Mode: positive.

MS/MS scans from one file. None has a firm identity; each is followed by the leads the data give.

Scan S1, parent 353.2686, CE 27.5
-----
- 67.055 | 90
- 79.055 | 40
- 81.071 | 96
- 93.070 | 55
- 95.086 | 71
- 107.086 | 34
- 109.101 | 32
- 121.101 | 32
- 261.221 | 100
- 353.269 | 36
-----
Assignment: Tentatively the lipid MG 18:3 (C21H36O4, [M+H]+).

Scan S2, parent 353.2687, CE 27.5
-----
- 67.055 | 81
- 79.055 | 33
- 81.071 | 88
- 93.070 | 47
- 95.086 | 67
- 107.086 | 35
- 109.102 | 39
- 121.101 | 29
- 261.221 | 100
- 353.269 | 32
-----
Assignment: Tentatively the lipid MG 18:3 (C21H36O4, [M+H]+).

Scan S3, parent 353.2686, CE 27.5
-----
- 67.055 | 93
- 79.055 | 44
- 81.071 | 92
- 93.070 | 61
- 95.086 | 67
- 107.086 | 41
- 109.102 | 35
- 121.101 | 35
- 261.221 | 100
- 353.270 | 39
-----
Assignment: Tentatively the lipid MG 18:3 (C21H36O4, [M+H]+).

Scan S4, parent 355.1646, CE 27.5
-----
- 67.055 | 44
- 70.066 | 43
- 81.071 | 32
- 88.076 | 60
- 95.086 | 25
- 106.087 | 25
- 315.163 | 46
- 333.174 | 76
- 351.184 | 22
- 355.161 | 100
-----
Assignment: Fragments with one fitting formula: 106.087 C4H12NO2+, 88.076 C4H10NO+.

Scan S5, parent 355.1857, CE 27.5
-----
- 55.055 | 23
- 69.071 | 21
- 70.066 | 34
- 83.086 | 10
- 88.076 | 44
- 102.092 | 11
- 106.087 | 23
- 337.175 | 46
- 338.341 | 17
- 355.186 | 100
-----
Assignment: Losses from the precursor: H2O to 337.175. Fragments with one fitting formula: 106.087 C4H12NO2+, 102.092 C5H12NO+, 88.076 C4H10NO+.

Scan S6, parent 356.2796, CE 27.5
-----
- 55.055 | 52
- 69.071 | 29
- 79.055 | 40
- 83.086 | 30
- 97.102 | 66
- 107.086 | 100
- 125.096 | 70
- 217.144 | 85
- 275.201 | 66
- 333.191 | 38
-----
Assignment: C20H38NO4+; most likely C20H34O4 as [M+NH4]+. No structure assigned.

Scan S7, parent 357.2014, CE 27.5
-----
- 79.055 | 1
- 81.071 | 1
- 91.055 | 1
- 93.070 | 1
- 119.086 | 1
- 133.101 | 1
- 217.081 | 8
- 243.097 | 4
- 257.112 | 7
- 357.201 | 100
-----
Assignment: Fragments with one fitting formula: 133.101 C10H13+, 119.086 C9H11+, 93.070 C7H9+.

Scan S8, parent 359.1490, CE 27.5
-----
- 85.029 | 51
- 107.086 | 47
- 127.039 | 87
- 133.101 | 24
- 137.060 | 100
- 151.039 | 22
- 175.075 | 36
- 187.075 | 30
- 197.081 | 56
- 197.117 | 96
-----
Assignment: [M+H]+ of C20H22O6; a weak lead is pinoresinol, COc1cc(C2OCC3C(c4ccc(O)c(OC)c4)OCC23)ccc1O or something close to it.

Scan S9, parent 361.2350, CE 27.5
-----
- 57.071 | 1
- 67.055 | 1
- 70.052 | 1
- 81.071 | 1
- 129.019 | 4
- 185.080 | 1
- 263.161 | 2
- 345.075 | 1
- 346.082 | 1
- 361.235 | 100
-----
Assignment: Tentative composition C20H34NaO4+.

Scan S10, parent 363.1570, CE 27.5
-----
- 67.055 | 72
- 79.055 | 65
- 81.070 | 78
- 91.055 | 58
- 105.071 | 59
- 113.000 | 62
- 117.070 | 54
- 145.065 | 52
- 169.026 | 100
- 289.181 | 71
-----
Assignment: Fragments with one fitting formula: 117.070 C9H9+, 105.071 C8H9+, 81.070 C6H9+.

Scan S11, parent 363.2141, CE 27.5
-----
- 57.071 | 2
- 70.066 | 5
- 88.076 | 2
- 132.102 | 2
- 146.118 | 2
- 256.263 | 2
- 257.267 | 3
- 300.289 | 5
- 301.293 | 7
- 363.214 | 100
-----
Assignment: Fragments with one fitting formula: 146.118 C7H16NO2+, 132.102 C6H14NO2+, 88.076 C4H10NO+.

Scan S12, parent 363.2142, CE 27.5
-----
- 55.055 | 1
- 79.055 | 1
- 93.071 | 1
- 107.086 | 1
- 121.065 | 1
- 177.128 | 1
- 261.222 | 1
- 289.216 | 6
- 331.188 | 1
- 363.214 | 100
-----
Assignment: Losses from the precursor: CH4O to 331.188. Fragments with one fitting formula: 107.086 C8H11+, 93.071 C7H9+, 79.055 C6H7+. Candidate ion formulas, none certain: C19H32NaO5+ 0.11.

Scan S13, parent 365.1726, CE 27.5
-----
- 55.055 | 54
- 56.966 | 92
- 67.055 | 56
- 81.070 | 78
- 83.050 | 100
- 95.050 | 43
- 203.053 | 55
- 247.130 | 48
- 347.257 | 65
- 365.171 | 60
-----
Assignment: Tentative composition C21H26NaO4+.

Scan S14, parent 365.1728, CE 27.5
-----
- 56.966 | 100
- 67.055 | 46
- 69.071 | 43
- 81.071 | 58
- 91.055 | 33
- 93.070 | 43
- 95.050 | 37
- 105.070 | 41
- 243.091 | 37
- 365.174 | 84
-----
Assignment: Fragments with one fitting formula: 105.070 C8H9+, 93.070 C7H9+, 81.071 C6H9+.

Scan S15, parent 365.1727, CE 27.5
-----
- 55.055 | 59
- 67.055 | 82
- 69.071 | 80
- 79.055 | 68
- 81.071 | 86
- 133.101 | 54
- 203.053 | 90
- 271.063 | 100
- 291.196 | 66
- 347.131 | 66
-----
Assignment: Fragments with one fitting formula: 133.101 C10H13+.

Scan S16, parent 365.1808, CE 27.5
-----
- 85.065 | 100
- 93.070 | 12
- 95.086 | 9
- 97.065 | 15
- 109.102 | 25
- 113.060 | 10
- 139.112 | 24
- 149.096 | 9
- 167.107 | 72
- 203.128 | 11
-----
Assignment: Losses from the precursor: C6H10O5 to 203.128. C16H29O9+; most likely C16H28O9 as [M+H]+. No structure assigned.

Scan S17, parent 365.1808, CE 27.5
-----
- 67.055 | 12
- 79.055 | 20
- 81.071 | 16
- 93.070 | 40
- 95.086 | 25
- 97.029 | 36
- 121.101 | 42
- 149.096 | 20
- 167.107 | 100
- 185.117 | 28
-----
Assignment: Losses from the precursor: C6H12O6 to 185.117. C16H29O9+; most likely C16H28O9 as [M+H]+. No structure assigned.

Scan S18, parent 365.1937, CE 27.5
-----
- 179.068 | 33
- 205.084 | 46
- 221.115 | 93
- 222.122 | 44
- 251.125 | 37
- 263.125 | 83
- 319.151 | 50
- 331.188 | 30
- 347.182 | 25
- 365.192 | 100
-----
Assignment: Losses from the precursor: C2H6O to 319.151. Tentative composition C18H30NaO6+.

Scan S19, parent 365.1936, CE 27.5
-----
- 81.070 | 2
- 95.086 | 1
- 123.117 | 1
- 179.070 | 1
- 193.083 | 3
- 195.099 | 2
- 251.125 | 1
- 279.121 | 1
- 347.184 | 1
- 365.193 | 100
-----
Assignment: Losses from the precursor: H2O to 347.184. Tentative composition C18H30NaO6+.
Ranked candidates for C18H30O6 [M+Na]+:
COC1COC(=O)CCCC(C)C(OC)COC(=O)CC=CC1C (0.22)
not listed (0.78)

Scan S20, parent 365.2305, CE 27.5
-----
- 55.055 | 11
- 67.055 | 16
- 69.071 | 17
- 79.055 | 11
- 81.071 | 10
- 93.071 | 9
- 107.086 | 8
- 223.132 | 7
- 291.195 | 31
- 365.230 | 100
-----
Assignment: Fragments with one fitting formula: 107.086 C8H11+, 93.071 C7H9+.

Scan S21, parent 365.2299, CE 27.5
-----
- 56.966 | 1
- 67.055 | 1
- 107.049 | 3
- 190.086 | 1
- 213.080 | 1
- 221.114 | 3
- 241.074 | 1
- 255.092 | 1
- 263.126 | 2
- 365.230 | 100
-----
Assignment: Fragments with one fitting formula: 107.049 C7H7O+.

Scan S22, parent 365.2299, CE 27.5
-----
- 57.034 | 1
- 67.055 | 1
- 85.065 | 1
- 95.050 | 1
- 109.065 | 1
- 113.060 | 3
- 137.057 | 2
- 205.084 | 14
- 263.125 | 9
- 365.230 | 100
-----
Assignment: Fragments with one fitting formula: 113.060 C6H9O2+, 109.065 C7H9O+, 85.065 C5H9O+. Candidate ion formulas, none certain: C19H34NaO5+ 0.10.

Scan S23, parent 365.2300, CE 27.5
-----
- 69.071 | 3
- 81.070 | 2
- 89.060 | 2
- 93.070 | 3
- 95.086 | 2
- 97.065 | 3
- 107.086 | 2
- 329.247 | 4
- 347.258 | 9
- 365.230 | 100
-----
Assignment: Fragments with one fitting formula: 97.065 C6H9O+, 93.070 C7H9+, 81.070 C6H9+.

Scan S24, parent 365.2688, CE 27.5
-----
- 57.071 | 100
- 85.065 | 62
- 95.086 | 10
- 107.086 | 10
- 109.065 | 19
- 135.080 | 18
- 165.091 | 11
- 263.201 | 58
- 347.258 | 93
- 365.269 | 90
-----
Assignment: Losses from the precursor: H2O to 347.258. C22H37O4+; most likely C22H36O4 as [M+H]+. No structure assigned.

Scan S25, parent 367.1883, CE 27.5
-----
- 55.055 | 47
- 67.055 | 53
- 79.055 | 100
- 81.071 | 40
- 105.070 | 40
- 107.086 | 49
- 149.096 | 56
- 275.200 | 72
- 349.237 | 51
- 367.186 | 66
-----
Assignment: Fragments with one fitting formula: 149.096 C10H13O+, 107.086 C8H11+, 79.055 C6H7+.

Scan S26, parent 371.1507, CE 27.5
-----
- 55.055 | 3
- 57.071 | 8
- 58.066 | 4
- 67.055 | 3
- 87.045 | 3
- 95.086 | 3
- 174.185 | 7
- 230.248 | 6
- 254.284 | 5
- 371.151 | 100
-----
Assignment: Fragments with one fitting formula: 95.086 C7H11+, 67.055 C5H7+.

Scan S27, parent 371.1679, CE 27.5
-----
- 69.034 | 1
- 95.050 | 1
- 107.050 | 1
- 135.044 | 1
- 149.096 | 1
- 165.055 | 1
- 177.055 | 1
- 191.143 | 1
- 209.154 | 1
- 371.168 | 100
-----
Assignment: Tentative composition C16H28NaO8+.

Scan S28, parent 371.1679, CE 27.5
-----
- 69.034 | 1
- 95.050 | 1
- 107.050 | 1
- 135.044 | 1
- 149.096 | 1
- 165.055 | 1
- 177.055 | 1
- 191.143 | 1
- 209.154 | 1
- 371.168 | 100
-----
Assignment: Tentative composition C16H28NaO8+.

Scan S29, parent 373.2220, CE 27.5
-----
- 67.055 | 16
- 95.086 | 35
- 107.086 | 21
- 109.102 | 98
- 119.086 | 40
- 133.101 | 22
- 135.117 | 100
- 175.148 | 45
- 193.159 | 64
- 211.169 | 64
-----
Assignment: Losses from the precursor: C6H10O5 to 211.169, C6H12O6 to 193.159. C19H33O7+; most likely C19H32O7 as [M+H]+. No structure assigned. Class: Fatty Acyls.
Ranked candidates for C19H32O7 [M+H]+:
CC1=CC(=O)CC(C)(C)C1CCC(C)OC1OC(CO)C(O)C(O)C1O (0.12)
not listed (0.88)

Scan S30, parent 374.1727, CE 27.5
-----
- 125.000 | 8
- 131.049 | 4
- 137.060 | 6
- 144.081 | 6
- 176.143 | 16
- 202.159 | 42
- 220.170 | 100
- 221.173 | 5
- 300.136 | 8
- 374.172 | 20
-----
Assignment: Fragments with one fitting formula: 144.081 C10H10N+. Candidate ion formulas, none certain: C17H29NO6P+ 0.16.

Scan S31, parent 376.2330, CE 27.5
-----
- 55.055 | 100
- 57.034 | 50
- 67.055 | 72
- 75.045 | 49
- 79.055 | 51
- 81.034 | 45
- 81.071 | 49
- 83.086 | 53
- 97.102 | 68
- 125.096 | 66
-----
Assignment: Tentative composition C18H34NO7+.

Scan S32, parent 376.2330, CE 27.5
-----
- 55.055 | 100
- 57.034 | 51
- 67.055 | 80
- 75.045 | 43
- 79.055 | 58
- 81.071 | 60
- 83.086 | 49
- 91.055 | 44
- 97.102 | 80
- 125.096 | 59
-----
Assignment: Tentative composition C18H34NO7+.

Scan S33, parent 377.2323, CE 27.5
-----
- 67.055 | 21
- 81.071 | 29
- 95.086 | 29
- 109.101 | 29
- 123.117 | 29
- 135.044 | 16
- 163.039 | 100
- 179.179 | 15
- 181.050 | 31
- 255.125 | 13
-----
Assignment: C22H33O5+; most likely C22H32O5 as [M+H]+. No structure assigned.

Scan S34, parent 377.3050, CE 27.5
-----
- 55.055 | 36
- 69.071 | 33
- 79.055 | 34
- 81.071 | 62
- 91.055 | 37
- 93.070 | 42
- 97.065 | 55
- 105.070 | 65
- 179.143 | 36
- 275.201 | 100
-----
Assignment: Fragments with one fitting formula: 105.070 C8H9+, 97.065 C6H9O+, 81.071 C6H9+.
